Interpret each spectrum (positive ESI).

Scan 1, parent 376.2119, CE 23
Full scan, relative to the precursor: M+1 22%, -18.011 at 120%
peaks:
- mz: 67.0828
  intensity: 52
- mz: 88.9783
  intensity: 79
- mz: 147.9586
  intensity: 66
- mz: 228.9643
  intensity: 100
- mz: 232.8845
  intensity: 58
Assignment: Tentative composition C21H30NO5+. Another ion of the same compound would help confirm this. Some main peaks are unassigned, so the spectrum may be mixed. RT 369 s.

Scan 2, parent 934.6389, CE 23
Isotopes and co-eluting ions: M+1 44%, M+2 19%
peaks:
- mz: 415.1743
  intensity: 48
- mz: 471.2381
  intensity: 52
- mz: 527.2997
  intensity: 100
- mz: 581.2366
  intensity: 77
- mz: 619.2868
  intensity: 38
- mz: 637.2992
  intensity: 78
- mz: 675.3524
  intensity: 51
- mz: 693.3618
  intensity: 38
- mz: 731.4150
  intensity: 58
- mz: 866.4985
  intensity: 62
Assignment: [M+NH4]+ of C56H84O10; best candidate, uncertain: CC(C)(C)c1cc(CCC(=O)OCC(CO)(COC(=O)CCc2cc(C(C)(C)C)c(O)c(C(C)(C)C)c2)COC(=O)CCc2cc(C(C)(C)C)c(O)c(C(C)(C)C)c2)cc(C(C)(C)C)c1O. This scan alone may not settle the call. RT 371 s.
Annotated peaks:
415.1743: C23H27O7+
471.2381: C27H35O7+
527.2997: C31H43O7+
581.2366: C32H37O10+
637.2992: C36H45O10+
693.3618: C40H53O10+
Chance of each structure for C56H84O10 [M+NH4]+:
CC(C)(C)c1cc(CCC(=O)OCC(CO)(COC(=O)CCc2cc(C(C)(C)C)c(O)c(C(C)(C)C)c2)COC(=O)CCc2cc(C(C)(C)C)c(O)c(C(C)(C)C)c2)cc(C(C)(C)C)c1O, p=0.64
none of these, p=0.36

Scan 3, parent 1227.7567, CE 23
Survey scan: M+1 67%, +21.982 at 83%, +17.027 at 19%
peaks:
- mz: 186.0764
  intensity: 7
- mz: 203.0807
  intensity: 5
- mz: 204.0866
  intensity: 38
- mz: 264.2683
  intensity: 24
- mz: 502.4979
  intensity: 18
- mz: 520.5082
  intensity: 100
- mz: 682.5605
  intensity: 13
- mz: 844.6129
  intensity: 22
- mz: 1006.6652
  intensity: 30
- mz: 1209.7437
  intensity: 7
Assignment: The ion is C60H111N2O23+. RT 371 s.
Annotated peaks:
186.0764: C8H12NO4+
203.0807: C11H11N2O2+
204.0866: C8H14NO5+
264.2683: C18H34N+
502.4979: C34H64NO+
844.6129: C46H86NO12+
1006.6652: C52H96NO17+
1209.7437: C60H109N2O22+

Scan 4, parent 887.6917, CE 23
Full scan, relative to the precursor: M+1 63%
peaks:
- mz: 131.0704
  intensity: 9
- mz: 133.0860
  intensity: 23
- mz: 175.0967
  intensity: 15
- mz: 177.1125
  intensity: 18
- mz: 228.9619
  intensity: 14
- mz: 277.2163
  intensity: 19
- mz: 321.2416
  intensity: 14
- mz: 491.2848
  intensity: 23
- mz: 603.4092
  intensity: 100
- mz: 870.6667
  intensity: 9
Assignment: No annotation. RT 371 s.

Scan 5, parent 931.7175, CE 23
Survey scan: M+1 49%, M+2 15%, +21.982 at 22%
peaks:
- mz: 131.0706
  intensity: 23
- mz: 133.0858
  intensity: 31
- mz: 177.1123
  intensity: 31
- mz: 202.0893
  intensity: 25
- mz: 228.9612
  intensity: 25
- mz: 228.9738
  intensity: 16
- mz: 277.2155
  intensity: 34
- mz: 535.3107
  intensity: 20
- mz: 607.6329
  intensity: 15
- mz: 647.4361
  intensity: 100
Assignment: Not annotated. RT 367 s.

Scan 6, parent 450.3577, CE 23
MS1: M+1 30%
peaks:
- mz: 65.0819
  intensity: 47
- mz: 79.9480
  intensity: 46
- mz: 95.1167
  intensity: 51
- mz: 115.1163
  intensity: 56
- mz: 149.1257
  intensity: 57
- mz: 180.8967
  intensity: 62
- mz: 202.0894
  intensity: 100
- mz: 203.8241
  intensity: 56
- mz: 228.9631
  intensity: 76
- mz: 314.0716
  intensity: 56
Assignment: Tentative composition C27H48NO4+. This scan alone may not settle the call. Some main peaks are unassigned, so the spectrum may be mixed. RT 368 s.

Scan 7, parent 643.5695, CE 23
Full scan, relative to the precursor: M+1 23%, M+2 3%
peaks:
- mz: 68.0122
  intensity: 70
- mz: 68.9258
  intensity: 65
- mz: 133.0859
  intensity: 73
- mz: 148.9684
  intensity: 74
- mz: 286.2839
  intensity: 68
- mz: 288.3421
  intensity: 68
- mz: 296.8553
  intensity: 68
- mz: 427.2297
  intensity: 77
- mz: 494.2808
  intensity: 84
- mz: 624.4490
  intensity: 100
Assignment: Tentative composition C38H76NO6+. The selected precursor is its M+1 isotope peak. RT 364 s.

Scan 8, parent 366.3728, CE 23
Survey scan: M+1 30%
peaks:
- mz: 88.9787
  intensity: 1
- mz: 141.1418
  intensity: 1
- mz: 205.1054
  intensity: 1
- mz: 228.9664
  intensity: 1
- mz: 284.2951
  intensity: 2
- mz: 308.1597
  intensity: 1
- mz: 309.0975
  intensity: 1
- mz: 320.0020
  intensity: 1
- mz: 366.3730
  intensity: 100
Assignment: Tentative composition C24H48NO+. RT 366 s.

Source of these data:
Source: Homo sapiens
Acquired on: Thermo Orbitrap Exploris 240
Treatment: mock infection
Material: cultured fibroblast cells
Time: 72 hours post infection
Strain: HFF-hTERT fibroblasts
This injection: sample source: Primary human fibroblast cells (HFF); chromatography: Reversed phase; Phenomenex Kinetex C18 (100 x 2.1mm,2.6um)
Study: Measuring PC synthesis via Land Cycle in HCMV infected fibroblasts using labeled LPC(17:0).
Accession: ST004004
